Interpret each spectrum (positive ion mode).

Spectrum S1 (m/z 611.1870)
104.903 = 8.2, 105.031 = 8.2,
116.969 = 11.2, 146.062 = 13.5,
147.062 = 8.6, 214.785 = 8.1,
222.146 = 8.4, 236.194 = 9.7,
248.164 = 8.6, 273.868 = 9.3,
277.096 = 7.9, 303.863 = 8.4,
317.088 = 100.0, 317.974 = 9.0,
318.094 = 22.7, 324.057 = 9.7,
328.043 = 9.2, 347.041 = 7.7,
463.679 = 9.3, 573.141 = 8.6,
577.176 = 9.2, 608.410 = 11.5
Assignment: Tentatively N#CC1C(O)C(O)c2ccccc2N1C(=O)c1ccccc1 or a related isomer (C17H14N2O3, [2M+Na]+). Another ion of the same compound would help confirm this. It comes off at 4.3 min.
Fragment ions: 146.062 C9H8NO+

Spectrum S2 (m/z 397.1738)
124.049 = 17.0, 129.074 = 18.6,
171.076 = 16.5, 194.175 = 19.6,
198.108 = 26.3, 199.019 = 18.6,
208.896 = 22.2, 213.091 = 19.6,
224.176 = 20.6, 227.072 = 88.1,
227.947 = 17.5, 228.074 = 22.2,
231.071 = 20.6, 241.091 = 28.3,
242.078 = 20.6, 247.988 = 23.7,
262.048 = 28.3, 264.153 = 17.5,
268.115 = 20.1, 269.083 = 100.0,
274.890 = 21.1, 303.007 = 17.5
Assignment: C22H25N2O5+; most likely C22H24N2O5 as [M+H]+. No structure assigned. It comes off at 4.5 min.
Fragment ions: 269.083 C16H13O4+; 268.115 C20H14N+; 227.072 C14H11O3+; 213.091 C14H13O2+; 171.076 C7H11N2O3+
Ranked candidates for C22H24N2O5 [M+H]+: Cc1coc2cc3oc(=O)c(CCC(=O)N4CCC(C(N)=O)CC4)c(C)c3cc12, p=0.05; Cc1coc2cc3oc(=O)c(CC(=O)NCCCN4CCCC4=O)c(C)c3cc12, p=0.04; CC(=O)N1CCN(C(=O)CCc2c(C)c3cc4c(C)coc4cc3oc2=O)CC1, p=0.04; something else, p=0.87

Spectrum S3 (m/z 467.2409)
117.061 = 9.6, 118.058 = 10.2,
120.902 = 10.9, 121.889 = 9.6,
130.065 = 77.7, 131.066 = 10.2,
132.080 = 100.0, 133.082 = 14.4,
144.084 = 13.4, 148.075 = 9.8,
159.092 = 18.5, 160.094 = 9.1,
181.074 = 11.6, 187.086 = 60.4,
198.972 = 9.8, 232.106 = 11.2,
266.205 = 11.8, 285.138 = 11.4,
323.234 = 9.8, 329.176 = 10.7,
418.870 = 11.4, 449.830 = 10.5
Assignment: [M+H]+ of C29H30N4O2; probably Cc1cc(C)cc(NC(=O)C(Cc2c[nH]c3ccccc23)NC(=O)C2Cc3ccccc3CN2)c1 or a near isomer. It comes off at 4.5 min.
Fragment ions: 329.176 C21H21N4+; 232.106 C12H14N3O2+; 187.086 C11H11N2O+; 181.074 C7H9N4O2+; 159.092 C10H11N2+; 148.075 C9H10NO+; 132.080 C9H10N+; 130.065 C9H8N+
Ranked candidates for C29H30N4O2 [M+H]+: CCc1ccc(NC(=O)C(Cc2c[nH]c3ccccc23)NC(=O)C2Cc3ccccc3CN2)cc1, p=0.27; Cc1ccc(NC(=O)C(Cc2c[nH]c3ccccc23)NC(=O)C2Cc3ccccc3CN2)cc1C, p=0.11; Cc1ccc(NC(=O)C(Cc2c[nH]c3ccccc23)NC(=O)C2Cc3ccccc3CN2)c(C)c1, p=0.11; Cc1cc(C)cc(NC(=O)C(Cc2c[nH]c3ccccc23)NC(=O)C2Cc3ccccc3CN2)c1, p=0.09; CC(NC(=O)C(Cc1c[nH]c2ccccc12)NC(=O)C1Cc2ccccc2CN1)c1ccccc1, p=0.09; something else, p=0.33

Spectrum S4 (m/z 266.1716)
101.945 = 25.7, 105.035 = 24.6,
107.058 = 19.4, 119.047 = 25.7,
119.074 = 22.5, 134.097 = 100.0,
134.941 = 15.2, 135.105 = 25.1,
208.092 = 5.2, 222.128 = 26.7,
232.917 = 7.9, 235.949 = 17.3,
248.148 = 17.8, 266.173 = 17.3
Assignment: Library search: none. Ranked ion formulas (unconfirmed): C15H24NO3+ 0.16. It comes off at 4.5 min.

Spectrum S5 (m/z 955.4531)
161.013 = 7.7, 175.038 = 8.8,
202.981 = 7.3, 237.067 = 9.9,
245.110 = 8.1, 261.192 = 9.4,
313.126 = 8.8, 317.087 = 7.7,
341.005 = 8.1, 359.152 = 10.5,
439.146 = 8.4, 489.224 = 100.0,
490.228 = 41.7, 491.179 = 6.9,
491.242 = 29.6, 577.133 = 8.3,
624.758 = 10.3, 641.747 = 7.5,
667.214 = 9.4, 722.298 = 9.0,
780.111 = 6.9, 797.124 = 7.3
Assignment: Tentative composition C58H60N8NaO4+. Another ion of the same compound would help confirm this. It comes off at 4.6 min.

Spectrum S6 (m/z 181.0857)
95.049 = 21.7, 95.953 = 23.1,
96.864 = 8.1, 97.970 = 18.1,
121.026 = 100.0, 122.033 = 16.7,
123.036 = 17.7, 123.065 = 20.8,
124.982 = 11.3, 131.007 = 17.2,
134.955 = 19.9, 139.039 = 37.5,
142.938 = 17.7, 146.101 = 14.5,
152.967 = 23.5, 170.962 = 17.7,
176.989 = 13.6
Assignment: C10H13O3+; most likely C10H12O3 as [M+H]+. No structure assigned. Much of the strong signal is not assigned to this ion. It comes off at 4.7 min.

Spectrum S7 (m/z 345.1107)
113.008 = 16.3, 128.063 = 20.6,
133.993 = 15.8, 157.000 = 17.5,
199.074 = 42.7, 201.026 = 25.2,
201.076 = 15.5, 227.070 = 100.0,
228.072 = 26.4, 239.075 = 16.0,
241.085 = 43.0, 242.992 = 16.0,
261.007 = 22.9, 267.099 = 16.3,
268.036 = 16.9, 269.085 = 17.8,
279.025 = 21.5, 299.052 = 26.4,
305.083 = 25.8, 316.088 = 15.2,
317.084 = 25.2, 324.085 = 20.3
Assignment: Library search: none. Formula: undetermined. It comes off at 4.8 min.

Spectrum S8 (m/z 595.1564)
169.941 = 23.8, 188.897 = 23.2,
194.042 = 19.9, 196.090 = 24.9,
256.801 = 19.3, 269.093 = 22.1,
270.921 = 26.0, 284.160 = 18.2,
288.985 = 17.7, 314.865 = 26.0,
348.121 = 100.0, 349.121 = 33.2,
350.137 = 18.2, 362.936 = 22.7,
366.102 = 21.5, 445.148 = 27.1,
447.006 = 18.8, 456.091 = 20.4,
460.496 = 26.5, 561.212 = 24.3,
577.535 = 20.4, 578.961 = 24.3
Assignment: Ion formula C32H28NaO10+; adduct and structure open. A better scan would help confirm this. Much of the strong signal is not assigned to this ion. It comes off at 4.9 min.

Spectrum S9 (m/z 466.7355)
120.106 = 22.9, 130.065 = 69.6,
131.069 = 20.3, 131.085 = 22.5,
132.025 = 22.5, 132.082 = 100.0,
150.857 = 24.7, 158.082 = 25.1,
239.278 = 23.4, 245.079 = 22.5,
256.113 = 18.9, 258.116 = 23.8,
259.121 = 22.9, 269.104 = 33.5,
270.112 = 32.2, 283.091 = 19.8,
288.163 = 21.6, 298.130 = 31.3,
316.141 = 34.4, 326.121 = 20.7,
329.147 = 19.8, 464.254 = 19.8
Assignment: Tentative composition C12H2BrCl6O2+. Much of the strong signal is not assigned to this ion. It comes off at 5.0 min.

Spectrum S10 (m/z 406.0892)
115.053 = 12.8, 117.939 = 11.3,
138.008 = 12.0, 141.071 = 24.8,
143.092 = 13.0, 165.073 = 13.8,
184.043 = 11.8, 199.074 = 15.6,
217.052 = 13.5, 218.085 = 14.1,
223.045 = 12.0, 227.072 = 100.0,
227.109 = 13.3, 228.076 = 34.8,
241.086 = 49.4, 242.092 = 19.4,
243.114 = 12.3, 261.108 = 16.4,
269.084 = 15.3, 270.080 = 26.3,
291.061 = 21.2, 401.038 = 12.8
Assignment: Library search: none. Ranked ion formulas (unconfirmed): C18H20N3O4S2+ 0.23; C17H16N3O9+ 0.10; C14H20N3O9S+ 0.09. It comes off at 5.2 min.

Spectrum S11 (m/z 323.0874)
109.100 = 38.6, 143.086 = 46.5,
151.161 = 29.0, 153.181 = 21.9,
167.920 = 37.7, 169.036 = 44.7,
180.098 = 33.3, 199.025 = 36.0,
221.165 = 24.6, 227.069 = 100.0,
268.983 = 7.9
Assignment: Tentative composition C17H16NaO5+. Another ion of the same compound would help confirm this. Much of the strong signal is not assigned to this ion. It comes off at 5.4 min.

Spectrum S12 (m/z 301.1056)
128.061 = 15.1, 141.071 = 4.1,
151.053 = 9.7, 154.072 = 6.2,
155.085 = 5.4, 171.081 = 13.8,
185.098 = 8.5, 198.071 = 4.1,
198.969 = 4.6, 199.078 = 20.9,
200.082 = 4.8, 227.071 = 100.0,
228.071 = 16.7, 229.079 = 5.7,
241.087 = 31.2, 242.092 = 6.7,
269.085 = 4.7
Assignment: C17H17O5+; most likely C17H16O5 as [M+H]+. No structure assigned. It comes off at 5.4 min.
Fragment ions: 269.085 C16H13O4+ loss of CH4O; 241.087 C15H13O3+ loss of C2H4O2; 227.071 C14H11O3+ loss of C3H6O2; 185.098 C13H13O+; 171.081 C12H11O+; 155.085 C12H11+; 151.053 C12H7+; 141.071 C11H9+
Ranked candidates for C17H16O5 [M+H]+: COC(=O)CCc1c(C)c2cc3c(C)coc3cc2oc1=O (in silico), p=0.11; something else, p=0.89

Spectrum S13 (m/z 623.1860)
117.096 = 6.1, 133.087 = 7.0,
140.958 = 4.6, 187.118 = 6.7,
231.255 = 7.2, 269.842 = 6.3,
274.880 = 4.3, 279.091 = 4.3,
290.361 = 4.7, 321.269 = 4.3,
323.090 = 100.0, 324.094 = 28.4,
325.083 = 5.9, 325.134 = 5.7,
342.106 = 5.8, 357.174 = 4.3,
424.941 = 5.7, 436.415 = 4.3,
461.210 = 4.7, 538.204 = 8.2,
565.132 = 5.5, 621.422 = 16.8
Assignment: C34H32NaO10+; most likely C17H16O5 as [2M+Na]+. No structure assigned. Another ion of the same compound would help confirm this. It comes off at 5.4 min.

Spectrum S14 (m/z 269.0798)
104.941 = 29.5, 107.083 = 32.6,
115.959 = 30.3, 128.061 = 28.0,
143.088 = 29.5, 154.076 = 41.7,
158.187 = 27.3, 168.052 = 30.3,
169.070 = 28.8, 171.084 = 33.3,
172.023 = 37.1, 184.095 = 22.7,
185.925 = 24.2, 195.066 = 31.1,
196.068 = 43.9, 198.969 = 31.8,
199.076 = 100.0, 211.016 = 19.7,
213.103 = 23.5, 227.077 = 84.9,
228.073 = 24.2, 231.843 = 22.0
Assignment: Tentative composition C16H13O4+. Much of the strong signal is not assigned to this ion. It comes off at 5.4 min.

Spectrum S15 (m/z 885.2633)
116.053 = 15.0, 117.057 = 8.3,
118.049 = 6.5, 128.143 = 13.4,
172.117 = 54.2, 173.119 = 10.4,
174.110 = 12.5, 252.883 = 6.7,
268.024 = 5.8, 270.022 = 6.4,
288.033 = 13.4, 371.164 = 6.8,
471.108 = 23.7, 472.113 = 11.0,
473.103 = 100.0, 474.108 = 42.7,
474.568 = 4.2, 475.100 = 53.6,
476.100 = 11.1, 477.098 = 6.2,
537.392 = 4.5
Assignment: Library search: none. Formula: undetermined. By mass alone: 128.143 C8H18N+, 118.049 C4H8NO3+. It comes off at 7.8 min.

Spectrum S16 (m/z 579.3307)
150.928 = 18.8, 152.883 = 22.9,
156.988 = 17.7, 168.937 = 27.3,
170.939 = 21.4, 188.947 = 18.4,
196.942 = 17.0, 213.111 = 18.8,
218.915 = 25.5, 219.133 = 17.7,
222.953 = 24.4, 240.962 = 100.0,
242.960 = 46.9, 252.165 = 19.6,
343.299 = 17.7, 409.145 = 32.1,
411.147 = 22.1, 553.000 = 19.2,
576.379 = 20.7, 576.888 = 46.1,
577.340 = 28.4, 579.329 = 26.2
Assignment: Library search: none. Formula: undetermined. It comes off at 8.2 min.

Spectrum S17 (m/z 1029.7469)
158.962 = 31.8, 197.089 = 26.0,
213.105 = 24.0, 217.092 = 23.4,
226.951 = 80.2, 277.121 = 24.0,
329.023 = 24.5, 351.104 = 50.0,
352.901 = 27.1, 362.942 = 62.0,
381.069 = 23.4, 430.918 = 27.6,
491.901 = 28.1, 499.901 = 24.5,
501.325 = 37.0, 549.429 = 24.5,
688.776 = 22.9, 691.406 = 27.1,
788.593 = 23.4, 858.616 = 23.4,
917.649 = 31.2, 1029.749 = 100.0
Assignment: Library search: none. Formula: undetermined. It comes off at 9.1 min.

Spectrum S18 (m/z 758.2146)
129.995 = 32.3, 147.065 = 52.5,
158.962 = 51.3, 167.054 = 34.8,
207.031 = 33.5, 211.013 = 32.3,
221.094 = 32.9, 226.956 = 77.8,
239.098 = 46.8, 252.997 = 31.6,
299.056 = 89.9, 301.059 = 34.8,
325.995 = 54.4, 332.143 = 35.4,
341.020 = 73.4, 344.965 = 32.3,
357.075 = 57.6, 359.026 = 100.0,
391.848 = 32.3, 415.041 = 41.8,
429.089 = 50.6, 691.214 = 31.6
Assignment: Tentative composition C32H40NO20+. It comes off at 9.1 min.
Fragment ions: 691.214 C29H39O19+ loss of C3HNO; 429.089 C14H21O15+; 359.026 C13H11O12+; 341.020 C6H13O16+; 332.143 C25H18N+; 299.056 C16H11O6+; 207.031 C10H7O5+; 167.054 C5H11O6+; 147.065 C6H11O4+

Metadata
Acquired on: maXis
Run type: standard
Method: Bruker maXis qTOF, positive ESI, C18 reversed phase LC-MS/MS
Material: natural product library compound MLS000728598
Data set: NIH Natural Products Library
MassIVE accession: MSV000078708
